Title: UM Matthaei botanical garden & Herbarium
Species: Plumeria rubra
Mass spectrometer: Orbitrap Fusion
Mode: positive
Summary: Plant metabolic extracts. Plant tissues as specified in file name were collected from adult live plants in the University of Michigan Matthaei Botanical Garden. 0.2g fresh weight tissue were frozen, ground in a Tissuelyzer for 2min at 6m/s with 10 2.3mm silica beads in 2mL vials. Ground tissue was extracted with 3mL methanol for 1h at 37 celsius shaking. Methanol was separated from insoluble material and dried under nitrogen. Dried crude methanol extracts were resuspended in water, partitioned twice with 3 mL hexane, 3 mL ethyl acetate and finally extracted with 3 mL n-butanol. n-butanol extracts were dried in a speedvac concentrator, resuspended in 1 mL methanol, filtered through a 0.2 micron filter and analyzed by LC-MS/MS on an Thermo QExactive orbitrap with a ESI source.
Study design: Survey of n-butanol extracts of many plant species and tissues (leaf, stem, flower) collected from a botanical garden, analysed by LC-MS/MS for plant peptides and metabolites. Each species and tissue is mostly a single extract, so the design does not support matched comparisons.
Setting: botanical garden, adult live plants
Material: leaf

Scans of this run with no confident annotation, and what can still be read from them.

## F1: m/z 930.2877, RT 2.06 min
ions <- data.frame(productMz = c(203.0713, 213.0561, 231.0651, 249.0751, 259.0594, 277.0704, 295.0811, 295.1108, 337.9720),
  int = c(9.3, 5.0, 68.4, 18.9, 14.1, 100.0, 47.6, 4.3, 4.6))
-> Tentatively 15-Demethylplumieride, CC(O)C1=CC2(C=CC3C(C(=O)O)=COC(OC4OC(CO)C(O)C(O)C4O)C32)OC1=O or a related isomer (C20H24O12, [2M+NH4]+). This ion alone may not settle the call. Estimated probability 0.66.
Peak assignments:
295.0811 C14H15O7+
277.0704 C14H13O6+
249.0751 C13H13O5+
231.0651 C13H11O4+
203.0713 C12H11O3+

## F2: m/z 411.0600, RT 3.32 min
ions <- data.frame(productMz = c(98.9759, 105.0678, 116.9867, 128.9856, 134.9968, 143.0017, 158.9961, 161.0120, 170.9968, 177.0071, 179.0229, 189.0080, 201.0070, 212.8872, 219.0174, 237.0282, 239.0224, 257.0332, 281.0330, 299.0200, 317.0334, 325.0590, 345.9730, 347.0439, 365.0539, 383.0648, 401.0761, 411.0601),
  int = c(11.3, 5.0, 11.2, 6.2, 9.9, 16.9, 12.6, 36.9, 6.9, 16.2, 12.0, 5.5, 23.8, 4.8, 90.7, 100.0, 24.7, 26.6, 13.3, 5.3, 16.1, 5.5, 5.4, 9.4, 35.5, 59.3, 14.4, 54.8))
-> Reads as metal adduct ion. Estimated probability 0.76.

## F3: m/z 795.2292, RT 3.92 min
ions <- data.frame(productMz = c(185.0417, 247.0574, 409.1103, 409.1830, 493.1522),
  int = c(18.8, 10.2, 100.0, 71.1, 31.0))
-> Tentative composition C34H44NaO20+. Estimated probability 0.56.
Peak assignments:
493.1522 C18H30NaO14+
409.1830 C19H30NaO8+
409.1103 C17H22NaO10+
247.0574 C11H12NaO5+
185.0417 C6H10NaO5+

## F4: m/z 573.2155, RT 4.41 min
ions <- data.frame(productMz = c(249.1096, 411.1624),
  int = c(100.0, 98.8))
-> Mass differences fit C6H10O5 to 411.1624, C12H20O10 to 249.1096.

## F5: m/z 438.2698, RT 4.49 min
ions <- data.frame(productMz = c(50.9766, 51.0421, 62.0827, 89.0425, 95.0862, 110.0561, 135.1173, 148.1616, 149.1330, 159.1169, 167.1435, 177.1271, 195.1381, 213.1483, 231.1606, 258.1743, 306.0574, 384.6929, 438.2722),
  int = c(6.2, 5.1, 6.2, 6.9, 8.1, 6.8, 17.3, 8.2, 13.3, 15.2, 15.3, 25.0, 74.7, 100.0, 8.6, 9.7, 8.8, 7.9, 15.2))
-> Tentative composition C20H40NO9+. This ion alone may not settle the call. Estimated probability 0.70.
Peak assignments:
438.2722 C20H40NO9+ (precursor)
213.1483 C12H21O3+
195.1381 C12H19O2+
177.1271 C12H17O+
167.1435 C11H19O+
159.1169 C12H15+
149.1330 C11H17+
135.1173 C10H15+
95.0862 C7H11+

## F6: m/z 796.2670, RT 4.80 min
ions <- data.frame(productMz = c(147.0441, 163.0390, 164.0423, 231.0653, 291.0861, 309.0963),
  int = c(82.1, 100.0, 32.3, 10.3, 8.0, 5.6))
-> Tentative composition C36H46NO19+. Estimated probability 0.57.
Peak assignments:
309.0963 C15H17O7+
291.0861 C15H15O6+
231.0653 C13H11O4+
163.0390 C9H7O3+
147.0441 C9H7O2+

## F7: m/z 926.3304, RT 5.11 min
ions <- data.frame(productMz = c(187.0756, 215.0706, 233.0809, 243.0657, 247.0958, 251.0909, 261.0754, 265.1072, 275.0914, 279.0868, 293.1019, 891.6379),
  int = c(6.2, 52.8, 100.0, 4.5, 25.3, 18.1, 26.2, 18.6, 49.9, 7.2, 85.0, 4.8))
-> Ion C42H56NO22+, likely [2M+NH4]+ of C21H26O11; structure open. This ion alone may not settle the call. Estimated probability 0.85.
Peak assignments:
293.1019 C15H17O6+
279.0868 C14H15O6+
275.0914 C15H15O5+
265.1072 C14H17O5+
261.0754 C14H13O5+
251.0909 C13H15O5+
247.0958 C14H15O4+
243.0657 C14H11O4+
233.0809 C13H13O4+
215.0706 C13H11O3+
187.0756 C12H11O2+

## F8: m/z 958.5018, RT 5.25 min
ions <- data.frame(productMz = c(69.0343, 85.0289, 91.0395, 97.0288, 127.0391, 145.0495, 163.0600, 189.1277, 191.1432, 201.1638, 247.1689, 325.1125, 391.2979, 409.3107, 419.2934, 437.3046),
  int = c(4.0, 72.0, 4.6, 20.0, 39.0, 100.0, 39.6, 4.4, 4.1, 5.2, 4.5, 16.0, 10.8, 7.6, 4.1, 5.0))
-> Ion C47H76NO19+, likely [M+NH4]+ of C47H72O19; structure open. Estimated probability 0.77.
Peak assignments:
437.3046 C29H41O3+
409.3107 C28H41O2+
325.1125 C12H21O10+
247.1689 C16H23O2+
201.1638 C15H21+
191.1432 C13H19O+
189.1277 C13H17O+
163.0600 C6H11O5+
145.0495 C6H9O4+
127.0391 C6H7O3+
97.0288 C5H5O2+
91.0395 C3H7O3+
85.0289 C4H5O2+
69.0343 C4H5O+

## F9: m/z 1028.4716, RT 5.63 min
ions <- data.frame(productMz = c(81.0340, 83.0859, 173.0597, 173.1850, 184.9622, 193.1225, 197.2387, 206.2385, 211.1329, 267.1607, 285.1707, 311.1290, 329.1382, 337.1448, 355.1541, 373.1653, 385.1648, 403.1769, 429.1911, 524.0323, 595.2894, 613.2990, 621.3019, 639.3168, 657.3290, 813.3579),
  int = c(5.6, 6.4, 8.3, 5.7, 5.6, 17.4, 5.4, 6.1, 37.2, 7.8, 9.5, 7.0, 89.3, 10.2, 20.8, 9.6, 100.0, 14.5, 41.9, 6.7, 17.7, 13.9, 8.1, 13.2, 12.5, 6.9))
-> By mass alone: 83.0859 C6H11+, 81.0340 C5H5O+.

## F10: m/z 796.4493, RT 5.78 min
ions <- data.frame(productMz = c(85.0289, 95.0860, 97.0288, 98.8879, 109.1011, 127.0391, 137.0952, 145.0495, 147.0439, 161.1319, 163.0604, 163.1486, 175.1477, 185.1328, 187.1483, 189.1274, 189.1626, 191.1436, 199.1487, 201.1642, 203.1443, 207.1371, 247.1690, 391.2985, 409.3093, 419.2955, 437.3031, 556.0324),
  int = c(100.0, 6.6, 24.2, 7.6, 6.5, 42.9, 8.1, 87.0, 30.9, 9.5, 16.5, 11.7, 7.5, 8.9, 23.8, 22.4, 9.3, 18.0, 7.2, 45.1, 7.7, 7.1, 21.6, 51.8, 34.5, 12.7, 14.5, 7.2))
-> Tentative composition C41H66NO14+. Estimated probability 0.55.
Peak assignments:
419.2955 C29H39O2+
247.1690 C16H23O2+
201.1642 C15H21+
199.1487 C15H19+
191.1436 C13H19O+
189.1274 C13H17O+
187.1483 C14H19+
185.1328 C14H17+
175.1477 C13H19+
163.1486 C12H19+
163.0604 C6H11O5+
161.1319 C12H17+
147.0439 C9H7O2+
145.0495 C6H9O4+
127.0391 C6H7O3+
109.1011 C8H13+
97.0288 C5H5O2+
95.0860 C7H11+
85.0289 C4H5O2+

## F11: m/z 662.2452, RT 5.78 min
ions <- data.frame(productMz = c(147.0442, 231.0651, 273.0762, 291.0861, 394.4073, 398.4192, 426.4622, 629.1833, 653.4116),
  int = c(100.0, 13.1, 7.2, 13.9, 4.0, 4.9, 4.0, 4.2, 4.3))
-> Ranked ion formulas (unconfirmed): C32H40NO14+ 0.51. Top candidate: [M+NH4]+ of C32H36O14. Under C32H40NO14+: assigned ions: 291.0861 C15H15O6+, 273.0762 C15H13O5+, 231.0651 C13H11O4+, 147.0442 C9H7O2+.

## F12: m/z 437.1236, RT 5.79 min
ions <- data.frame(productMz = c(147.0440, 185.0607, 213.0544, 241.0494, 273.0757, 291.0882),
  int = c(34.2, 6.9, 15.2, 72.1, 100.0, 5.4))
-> Ion C24H21O8+, likely [M+H]+ of C24H20O8; structure open. Estimated probability 0.71.
Peak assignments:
273.0757 C15H13O5+
241.0494 C14H9O4+
213.0544 C13H9O3+
185.0607 C12H9O2+
147.0440 C9H7O2+

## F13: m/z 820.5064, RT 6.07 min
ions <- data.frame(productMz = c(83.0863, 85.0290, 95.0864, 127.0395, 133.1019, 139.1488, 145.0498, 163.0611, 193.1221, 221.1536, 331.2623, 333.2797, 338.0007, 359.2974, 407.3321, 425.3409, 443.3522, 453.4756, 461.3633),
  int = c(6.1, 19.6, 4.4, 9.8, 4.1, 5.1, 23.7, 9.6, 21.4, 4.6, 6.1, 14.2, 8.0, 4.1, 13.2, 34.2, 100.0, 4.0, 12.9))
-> Ion C41H74NO15+, likely [M+NH4]+ of C41H70O15; structure open. Estimated probability 0.71.
Peak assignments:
461.3633 C29H49O4+
443.3522 C29H47O3+
425.3409 C29H45O2+
407.3321 C29H43O+
333.2797 C22H37O2+
221.1536 C14H21O2+
193.1221 C12H17O2+
163.0611 C6H11O5+
145.0498 C6H9O4+
139.1488 C10H19+
133.1019 C10H13+
127.0395 C6H7O3+
95.0864 C7H11+
85.0290 C4H5O2+
83.0863 C6H11+

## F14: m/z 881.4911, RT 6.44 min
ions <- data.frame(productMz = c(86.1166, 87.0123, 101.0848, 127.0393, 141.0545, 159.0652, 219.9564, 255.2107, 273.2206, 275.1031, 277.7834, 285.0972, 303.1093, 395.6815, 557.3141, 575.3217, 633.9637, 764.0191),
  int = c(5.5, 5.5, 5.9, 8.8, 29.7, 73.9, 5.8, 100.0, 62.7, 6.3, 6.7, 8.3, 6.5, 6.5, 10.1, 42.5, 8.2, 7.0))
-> Tentative composition C46H73O16+. A better scan would help confirm this. Estimated probability 0.82.
Peak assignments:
575.3217 C32H47O9+
285.0972 C13H17O7+
273.2206 C19H29O+
255.2107 C19H27+
159.0652 C7H11O4+
141.0545 C7H9O3+
127.0393 C6H7O3+

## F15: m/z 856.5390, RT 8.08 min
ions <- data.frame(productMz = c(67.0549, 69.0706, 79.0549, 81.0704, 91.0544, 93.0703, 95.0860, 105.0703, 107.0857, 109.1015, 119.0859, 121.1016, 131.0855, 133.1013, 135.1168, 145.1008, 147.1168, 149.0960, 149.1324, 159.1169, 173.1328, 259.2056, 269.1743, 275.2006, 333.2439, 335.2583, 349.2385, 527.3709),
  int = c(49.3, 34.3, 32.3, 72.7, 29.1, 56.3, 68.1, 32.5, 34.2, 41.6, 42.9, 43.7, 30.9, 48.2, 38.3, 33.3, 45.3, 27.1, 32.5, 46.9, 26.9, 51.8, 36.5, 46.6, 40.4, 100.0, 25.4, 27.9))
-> Tentative composition C45H78NO14+. This ion alone may not settle the call. Estimated probability 0.59.
Peak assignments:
349.2385 C21H33O4+
335.2583 C21H35O3+
275.2006 C18H27O2+
269.1743 C15H25O4+
259.2056 C18H27O+
173.1328 C13H17+
159.1169 C12H15+
149.1324 C11H17+
149.0960 C10H13O+
147.1168 C11H15+
145.1008 C11H13+
135.1168 C10H15+
133.1013 C10H13+
131.0855 C10H11+
121.1016 C9H13+
119.0859 C9H11+
109.1015 C8H13+
107.0857 C8H11+
105.0703 C8H9+
95.0860 C7H11+
93.0703 C7H9+
91.0544 C7H7+
81.0704 C6H9+
79.0549 C6H7+
69.0706 C5H9+
67.0549 C5H7+
